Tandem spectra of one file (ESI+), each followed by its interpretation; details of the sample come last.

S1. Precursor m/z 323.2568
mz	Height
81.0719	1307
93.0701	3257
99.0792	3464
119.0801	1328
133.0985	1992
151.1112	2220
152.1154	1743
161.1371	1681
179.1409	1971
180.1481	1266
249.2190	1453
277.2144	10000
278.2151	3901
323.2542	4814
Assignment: Likely formula C20H34O3 ([M+H]+, ion C20H35O3+). RT = 585 s.
Assigned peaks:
m/z 93.0701 C7H9+
m/z 99.0792 C6H11O+
m/z 151.1112 C10H15O+ (C10H20O2 lost)
m/z 179.1409 C12H19O+ (C8H16O2 lost)
m/z 249.2190 C17H29O+ (C3H6O2 lost)
m/z 277.2144 C18H29O2+ (C2H6O lost)
m/z 323.2542 precursor

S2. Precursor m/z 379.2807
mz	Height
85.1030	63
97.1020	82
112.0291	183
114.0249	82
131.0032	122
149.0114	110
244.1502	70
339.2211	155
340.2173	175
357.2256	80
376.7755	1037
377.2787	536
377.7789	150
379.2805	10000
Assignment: Tentative composition C21H40NaO4+. RT = 586 s

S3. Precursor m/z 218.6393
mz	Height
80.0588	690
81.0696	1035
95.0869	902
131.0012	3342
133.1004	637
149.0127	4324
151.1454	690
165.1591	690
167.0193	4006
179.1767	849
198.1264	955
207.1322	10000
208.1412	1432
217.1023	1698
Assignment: Unassigned. RT = 587 s

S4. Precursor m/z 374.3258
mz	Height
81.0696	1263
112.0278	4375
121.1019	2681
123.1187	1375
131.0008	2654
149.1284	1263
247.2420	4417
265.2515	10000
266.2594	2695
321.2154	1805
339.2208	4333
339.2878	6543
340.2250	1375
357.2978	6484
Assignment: Likely the lipid MG 18:1 (C21H40O4, [M+NH4]+). RT = 588 s.
Assigned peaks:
m/z 81.0696 C6H9+
m/z 121.1019 C9H13+
m/z 247.2420 C18H31+ (C3H13NO4 lost)
m/z 265.2515 C18H33O+ (C3H11NO3 lost)
m/z 339.2878 C21H39O3+ (H2O + NH3 lost)
m/z 357.2978 C21H41O4+ (NH3 lost)

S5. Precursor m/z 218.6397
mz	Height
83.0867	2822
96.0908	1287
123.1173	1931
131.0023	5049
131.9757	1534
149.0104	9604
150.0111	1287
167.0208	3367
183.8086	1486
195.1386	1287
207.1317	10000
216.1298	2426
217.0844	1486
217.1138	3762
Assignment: Not annotated. RT = 588 s

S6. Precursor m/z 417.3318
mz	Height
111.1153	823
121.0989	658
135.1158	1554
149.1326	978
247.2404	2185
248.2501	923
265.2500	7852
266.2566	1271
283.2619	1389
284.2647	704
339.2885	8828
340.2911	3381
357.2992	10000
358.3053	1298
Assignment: Tentative composition C27H45O3+. A better scan would help confirm this. RT = 592 s.
Assigned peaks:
m/z 111.1153 C8H15+
m/z 135.1158 C10H15+
m/z 149.1326 C11H17+
m/z 247.2404 C18H31+ (C9H14O3 lost)
m/z 265.2500 C18H33O+ (C9H12O2 lost)
m/z 283.2619 C18H35O2+ (C9H10O lost)
m/z 339.2885 C21H39O3+ (C6H6 lost)
Ranked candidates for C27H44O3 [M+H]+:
Calcitriol, C=C1C(=CC=C2CCCC3(C)C2CCC3C(C)CCCC(C)(C)O)CC(O)CC1O (0.18)
Tacalcitol, C=C1C(=CC=C2CCCC3(C)C2CCC3C(C)CCC(O)C(C)C)CC(O)CC1O (0.07)
Secalciferol, C=C1CCC(O)CC1=CC=C1CCCC2(C)C1CCC2C(C)CCC(O)C(C)(C)O (0.04)
something else (0.71)

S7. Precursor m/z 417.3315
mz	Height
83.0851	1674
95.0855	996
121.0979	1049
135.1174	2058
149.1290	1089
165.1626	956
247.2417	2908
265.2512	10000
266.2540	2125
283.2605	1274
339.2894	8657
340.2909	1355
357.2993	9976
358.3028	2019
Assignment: By mass alone: 135.1174 C10H15+, 95.0855 C7H11+, 83.0851 C6H11+. Formula candidates: C22H45N2O5+ (71% of fragment height). RT = 593 s

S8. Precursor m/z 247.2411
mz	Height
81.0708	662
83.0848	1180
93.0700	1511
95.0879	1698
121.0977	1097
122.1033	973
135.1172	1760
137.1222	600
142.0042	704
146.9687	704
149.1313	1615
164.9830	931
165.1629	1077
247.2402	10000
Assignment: Tentative composition C18H31+. Possibly formed in the source. RT = 593 s

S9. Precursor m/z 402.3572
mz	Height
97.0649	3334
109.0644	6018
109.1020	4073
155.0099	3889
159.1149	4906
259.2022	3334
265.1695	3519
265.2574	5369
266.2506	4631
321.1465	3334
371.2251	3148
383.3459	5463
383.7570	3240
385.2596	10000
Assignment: By mass alone: 109.1020 C8H13+. RT = 594 s

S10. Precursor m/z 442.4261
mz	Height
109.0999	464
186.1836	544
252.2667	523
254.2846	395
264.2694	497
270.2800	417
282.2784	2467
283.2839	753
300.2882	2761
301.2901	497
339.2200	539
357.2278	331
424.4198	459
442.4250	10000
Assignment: Tentative composition C27H56NO3+. A better scan would help confirm this. RT = 597 s.
Assigned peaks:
m/z 109.0999 C8H13+
m/z 186.1836 C11H24NO+
m/z 252.2667 C17H34N+ (C10H22O3 lost)
m/z 254.2846 C17H36N+ (C10H20O3 lost)
m/z 270.2800 C17H36NO+ (C10H20O2 lost)
m/z 282.2784 C18H36NO+ (C9H20O2 lost)
m/z 300.2882 C18H38NO2+ (C9H18O lost)
m/z 442.4250 precursor

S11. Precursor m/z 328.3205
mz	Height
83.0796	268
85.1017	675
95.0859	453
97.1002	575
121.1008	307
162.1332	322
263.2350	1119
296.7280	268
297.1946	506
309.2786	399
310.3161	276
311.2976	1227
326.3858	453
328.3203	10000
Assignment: Tentative composition C20H42NO2+. RT = 598 s

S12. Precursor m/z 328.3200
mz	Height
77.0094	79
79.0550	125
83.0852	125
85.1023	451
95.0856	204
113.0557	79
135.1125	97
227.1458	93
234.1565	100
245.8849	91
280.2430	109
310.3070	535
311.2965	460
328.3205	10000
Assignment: [M+H]+ of C20H41NO2; a weak lead is NAE 18:0, CCCCCCCCCCCCCCCCCC(=O)NCCO or something close to it. RT = 599 s

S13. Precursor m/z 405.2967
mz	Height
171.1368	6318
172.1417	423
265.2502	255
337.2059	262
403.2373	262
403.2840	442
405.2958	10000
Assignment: Tentatively the lipid MG 20:2 (C23H42O4, [M+Na]+). Another ion of the same compound would help confirm this. RT = 599 s.
Assigned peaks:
m/z 171.1368 C10H19O2+
m/z 405.2958 precursor

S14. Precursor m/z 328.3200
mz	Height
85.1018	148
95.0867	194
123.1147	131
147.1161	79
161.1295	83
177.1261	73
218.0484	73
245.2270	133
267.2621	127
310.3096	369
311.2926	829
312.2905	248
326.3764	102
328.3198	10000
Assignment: [M+H]+ of C20H41NO2; a weak lead is NAE 18:0, CCCCCCCCCCCCCCCCCC(=O)NCCO or something close to it. RT = 600 s.
Assigned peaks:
m/z 85.1018 C6H13+
m/z 95.0867 C7H11+
m/z 147.1161 C11H15+ (C9H27NO2 lost)
m/z 310.3096 C20H40NO+ (H2O lost)
m/z 311.2926 C20H39O2+ (NH3 lost)
m/z 312.2905 C19H38NO2+ (CH4 lost)
m/z 328.3198 precursor
Ranked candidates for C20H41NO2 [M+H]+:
NAE 18:0, CCCCCCCCCCCCCCCCCC(=O)NCCO (0.56)
N-(3-hydroxypropyl)heptadecanamide, CCCCCCCCCCCCCCCCC(=O)NCCCO (0.05)
something else (0.39)

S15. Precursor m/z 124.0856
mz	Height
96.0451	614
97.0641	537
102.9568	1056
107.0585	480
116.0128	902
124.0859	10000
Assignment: Tentative composition C6H10N3+. A better scan would help confirm this. RT = 601 s

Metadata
Source: Mus musculus
Instrument: maXis
Study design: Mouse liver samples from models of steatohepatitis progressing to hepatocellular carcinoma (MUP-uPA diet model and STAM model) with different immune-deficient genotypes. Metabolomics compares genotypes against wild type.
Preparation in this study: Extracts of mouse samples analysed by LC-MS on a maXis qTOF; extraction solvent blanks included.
Genotype: wild type
Model: MUP-uPA
Title: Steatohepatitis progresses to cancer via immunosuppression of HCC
